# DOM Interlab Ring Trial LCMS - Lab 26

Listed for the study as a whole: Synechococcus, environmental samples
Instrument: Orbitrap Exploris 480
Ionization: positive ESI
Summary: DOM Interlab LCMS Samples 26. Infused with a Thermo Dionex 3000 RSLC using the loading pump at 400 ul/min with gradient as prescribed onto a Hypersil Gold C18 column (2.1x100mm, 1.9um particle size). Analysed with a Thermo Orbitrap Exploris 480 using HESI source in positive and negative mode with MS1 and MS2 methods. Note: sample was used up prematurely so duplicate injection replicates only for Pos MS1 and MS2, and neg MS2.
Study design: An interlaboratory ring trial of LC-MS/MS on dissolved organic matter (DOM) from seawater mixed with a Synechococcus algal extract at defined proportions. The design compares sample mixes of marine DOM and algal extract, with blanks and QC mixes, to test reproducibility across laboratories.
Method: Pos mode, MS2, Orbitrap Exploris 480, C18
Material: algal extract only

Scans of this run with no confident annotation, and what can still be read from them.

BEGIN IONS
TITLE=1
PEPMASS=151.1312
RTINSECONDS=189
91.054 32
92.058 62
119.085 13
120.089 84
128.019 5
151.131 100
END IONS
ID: Ion formula C10H16N+; adduct and structure open. What was isolated is the M+1 isotope of that ion.

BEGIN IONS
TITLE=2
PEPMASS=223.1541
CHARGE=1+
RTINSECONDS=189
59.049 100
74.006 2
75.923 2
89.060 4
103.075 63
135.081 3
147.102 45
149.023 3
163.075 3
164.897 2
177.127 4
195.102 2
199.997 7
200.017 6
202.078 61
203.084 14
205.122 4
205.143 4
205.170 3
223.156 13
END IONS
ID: Likely formula C10H22O5 ([M+H]+, ion C10H23O5+). This spectrum alone may not be enough to confirm it. Confidence 0.70.
Possible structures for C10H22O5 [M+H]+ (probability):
13% Tetraglyme, COCCOCCOCCOCCOC
6% 1-[2-[2-(2-methoxyethoxy)ethoxy]ethoxy]propan-2-ol, COCCOCCOCCOCC(C)O
81% other
Annotated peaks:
m/z 59.049 C3H7O+
m/z 89.060 C4H9O2+
m/z 103.075 C5H11O2+
m/z 147.102 C7H15O3+
m/z 205.143 C10H21O4+
m/z 223.156 precursor

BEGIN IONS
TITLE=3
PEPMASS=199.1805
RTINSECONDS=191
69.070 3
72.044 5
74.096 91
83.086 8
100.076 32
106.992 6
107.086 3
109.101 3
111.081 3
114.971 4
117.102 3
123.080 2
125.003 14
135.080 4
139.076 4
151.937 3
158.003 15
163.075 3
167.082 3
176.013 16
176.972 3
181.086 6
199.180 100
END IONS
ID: Tentatively 3-cyclohexyl-1,1-diethylurea, CCN(CC)C(=O)NC1CCCCC1 or a related isomer (C11H22N2O, [M+H]+). Confidence 0.50.
Possible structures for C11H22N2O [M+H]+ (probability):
47% 3-cyclohexyl-1,1-diethylurea, CCN(CC)C(=O)NC1CCCCC1
53% other
Annotated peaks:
m/z 72.044 C3H6NO+
m/z 74.096 C4H12N+
m/z 83.086 C6H11+
m/z 100.076 C5H10NO+
m/z 199.180 precursor

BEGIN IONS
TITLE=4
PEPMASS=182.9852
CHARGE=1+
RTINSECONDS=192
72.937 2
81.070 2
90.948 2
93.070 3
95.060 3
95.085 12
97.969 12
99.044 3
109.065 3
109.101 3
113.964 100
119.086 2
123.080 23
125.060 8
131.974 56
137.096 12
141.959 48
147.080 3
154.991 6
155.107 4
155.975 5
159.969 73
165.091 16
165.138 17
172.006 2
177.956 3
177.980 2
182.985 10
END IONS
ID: Likely inorganic or metal-containing ion. A better scan would help confirm this. Confidence 0.78.

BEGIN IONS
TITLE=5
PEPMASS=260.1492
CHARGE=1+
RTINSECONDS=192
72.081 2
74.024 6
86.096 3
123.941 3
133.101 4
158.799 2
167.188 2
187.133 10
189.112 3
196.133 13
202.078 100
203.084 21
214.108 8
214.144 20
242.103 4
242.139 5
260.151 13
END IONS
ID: Best ion formula, uncertain: C12H22NO5+. Another ion of the same compound would help confirm this. Some main peaks are unassigned, so the spectrum may be mixed.

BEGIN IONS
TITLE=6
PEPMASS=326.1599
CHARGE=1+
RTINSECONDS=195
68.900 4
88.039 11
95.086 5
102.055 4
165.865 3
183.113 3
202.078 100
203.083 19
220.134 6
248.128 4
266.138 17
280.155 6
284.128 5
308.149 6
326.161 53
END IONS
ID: Best ion formula, uncertain: C16H24NO6+. A better scan would help confirm this.

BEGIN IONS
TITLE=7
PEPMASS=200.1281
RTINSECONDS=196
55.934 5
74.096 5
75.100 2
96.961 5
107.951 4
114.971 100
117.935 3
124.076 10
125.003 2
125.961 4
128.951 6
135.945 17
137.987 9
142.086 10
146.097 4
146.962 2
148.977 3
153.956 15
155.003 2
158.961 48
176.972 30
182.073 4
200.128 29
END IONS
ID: Best ion formula, uncertain: C10H18NO3+. Another ion of the same compound would help confirm this. Some main peaks are unassigned, so the spectrum may be mixed.

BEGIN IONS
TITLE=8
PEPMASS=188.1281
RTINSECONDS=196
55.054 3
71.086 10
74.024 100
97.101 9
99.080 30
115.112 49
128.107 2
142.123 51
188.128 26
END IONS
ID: [M+H]+ of C9H17NO3; best candidate, uncertain: 2-amino-4-oxononanoic acid, CCCCCC(=O)CC(N)C(=O)O. Confidence 0.69.
Possible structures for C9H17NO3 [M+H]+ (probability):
69% 2-amino-4-oxononanoic acid, CCCCCC(=O)CC(N)C(=O)O
31% other
Annotated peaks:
m/z 71.086 C5H11+
m/z 74.024 C2H4NO2+
m/z 97.101 C7H13+
m/z 99.080 C6H11O+
m/z 115.112 C7H15O+
m/z 142.123 C8H16NO+
m/z 188.128 precursor

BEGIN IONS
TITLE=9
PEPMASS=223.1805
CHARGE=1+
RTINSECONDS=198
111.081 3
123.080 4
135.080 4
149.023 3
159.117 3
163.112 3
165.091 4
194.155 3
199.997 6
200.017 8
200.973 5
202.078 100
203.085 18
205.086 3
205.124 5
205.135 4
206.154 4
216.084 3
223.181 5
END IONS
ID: Best ion formula, uncertain: C13H23N2O+. This spectrum alone may not be enough to confirm it. Some main peaks are unassigned, so the spectrum may be mixed.

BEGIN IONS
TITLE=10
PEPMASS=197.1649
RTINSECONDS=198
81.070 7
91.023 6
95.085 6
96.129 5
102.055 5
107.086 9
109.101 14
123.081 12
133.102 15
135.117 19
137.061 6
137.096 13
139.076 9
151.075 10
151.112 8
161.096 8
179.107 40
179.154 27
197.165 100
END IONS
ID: Best ion formula, uncertain: C11H21N2O+. Confidence 0.79.
Annotated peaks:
m/z 81.070 C6H9+
m/z 95.085 C7H11+
m/z 107.086 C8H11+
m/z 109.101 C8H13+
m/z 123.081 C8H11O+
m/z 133.102 C10H13+
m/z 135.117 C10H15+
m/z 137.096 C9H13O+
m/z 151.112 C10H15O+
m/z 179.154 C11H19N2+
m/z 197.165 precursor

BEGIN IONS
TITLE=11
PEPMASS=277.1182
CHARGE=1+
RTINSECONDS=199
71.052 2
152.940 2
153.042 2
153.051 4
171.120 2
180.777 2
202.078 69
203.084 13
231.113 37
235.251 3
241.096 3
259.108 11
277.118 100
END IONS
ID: Best ion formula, uncertain: C14H17N2O4+.

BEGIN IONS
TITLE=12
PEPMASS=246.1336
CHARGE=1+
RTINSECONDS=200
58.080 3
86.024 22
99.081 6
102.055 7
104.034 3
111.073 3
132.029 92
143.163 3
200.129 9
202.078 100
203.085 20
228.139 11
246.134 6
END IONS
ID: Low-mass fragments fit 102.055 C4H8NO2+, 99.081 C6H11O+, 86.024 C3H4NO2+.

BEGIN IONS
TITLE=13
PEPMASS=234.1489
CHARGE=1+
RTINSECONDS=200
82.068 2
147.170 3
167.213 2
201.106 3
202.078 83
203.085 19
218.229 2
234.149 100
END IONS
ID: Best ion formula, uncertain: C14H20NO2+.

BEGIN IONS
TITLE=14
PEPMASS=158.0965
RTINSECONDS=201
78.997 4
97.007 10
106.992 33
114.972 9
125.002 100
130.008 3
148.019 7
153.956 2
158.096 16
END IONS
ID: Ion formula C11H12N+; adduct and structure open. Another ion of the same compound would help confirm this. Some main peaks are unassigned, so the spectrum may be mixed.

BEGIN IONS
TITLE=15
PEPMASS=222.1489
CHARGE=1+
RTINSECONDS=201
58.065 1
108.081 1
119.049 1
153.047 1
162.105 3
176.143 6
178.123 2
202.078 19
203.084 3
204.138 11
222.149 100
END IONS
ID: Ion formula C13H20NO2+; adduct and structure open. A better scan would help confirm this.

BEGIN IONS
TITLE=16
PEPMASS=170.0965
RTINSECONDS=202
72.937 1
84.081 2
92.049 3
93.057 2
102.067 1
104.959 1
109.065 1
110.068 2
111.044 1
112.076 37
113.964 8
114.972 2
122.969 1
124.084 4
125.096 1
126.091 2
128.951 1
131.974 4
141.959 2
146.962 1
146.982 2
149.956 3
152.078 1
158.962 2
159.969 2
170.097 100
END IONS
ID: Best ion formula, uncertain: C12H12N+. This spectrum alone may not be enough to confirm it.
